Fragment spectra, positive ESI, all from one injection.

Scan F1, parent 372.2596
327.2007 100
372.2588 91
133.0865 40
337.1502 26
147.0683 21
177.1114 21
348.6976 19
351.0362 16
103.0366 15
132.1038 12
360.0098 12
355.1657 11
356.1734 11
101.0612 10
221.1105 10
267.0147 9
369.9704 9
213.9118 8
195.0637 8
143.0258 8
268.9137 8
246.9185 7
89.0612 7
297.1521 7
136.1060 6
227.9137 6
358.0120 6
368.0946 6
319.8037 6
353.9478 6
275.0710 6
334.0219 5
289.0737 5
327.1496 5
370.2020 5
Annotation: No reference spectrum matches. Formula: undetermined. Precursor loses C2H7N to 327.2007. It comes off at 135 s.

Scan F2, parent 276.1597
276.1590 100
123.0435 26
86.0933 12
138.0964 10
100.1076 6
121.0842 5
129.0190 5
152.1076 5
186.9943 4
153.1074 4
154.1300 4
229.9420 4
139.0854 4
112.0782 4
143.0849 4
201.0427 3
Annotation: Likely formula C16H21NO3 ([M+H]+, ion C16H22NO3+). It comes off at 221 s.

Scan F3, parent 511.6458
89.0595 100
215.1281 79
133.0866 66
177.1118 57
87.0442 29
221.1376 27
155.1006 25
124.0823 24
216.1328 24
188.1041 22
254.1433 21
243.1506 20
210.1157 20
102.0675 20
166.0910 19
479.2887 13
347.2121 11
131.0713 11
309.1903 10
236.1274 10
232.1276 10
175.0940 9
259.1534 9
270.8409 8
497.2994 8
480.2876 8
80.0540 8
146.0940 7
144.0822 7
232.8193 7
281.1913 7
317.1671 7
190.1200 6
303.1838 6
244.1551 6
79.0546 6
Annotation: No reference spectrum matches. Formula: undetermined. By mass alone: 89.0595 C4H9O2+, 87.0442 C4H7O2+, 79.0546 C6H7+. Commonly read as 89.0595 (polyethylene glycol unit), though other structures fit. It comes off at 224 s.

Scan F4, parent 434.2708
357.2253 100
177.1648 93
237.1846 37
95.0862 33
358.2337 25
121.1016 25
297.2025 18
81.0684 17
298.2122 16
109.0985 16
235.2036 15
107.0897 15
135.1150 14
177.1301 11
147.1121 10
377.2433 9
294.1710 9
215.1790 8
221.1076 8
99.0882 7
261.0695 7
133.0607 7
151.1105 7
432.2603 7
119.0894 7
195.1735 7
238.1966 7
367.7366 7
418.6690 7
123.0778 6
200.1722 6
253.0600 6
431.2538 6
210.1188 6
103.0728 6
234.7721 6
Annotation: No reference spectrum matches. Formula: undetermined. By mass alone: 147.1121 C6H15N2O2+, 121.1016 C9H13+, 95.0862 C7H11+. It comes off at 338 s.

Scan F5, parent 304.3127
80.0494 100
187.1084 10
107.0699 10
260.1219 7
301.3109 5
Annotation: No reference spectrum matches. Formula: undetermined. By mass alone: 80.0494 C5H6N+. It comes off at 468 s.

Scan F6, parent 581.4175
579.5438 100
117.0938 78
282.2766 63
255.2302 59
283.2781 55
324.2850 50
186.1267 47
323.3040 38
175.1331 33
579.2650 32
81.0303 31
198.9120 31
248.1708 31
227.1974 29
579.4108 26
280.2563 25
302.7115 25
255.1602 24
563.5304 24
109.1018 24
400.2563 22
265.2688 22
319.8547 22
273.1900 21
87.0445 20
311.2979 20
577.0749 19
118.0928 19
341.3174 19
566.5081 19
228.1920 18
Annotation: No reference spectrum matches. Formula: undetermined. By mass alone: 109.1018 C8H13+, 87.0445 C4H7O2+. It comes off at 540 s.

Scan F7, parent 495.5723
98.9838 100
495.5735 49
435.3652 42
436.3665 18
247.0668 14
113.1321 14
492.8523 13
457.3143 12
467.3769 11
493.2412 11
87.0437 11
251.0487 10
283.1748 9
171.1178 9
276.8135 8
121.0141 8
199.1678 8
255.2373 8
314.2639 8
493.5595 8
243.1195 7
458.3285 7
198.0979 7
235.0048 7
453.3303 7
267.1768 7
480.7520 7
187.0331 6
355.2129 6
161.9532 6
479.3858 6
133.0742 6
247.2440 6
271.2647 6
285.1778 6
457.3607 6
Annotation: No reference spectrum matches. Formula: undetermined. By mass alone: 113.1321 C8H17+, 87.0437 C4H7O2+. It comes off at 550 s.

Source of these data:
Organism or sample type: Homo sapiens
Instrument: maXis impact HD
Sample: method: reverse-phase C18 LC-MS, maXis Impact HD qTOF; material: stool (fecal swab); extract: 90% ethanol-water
Dataset: American Gut Phase 1 - Metabolomics
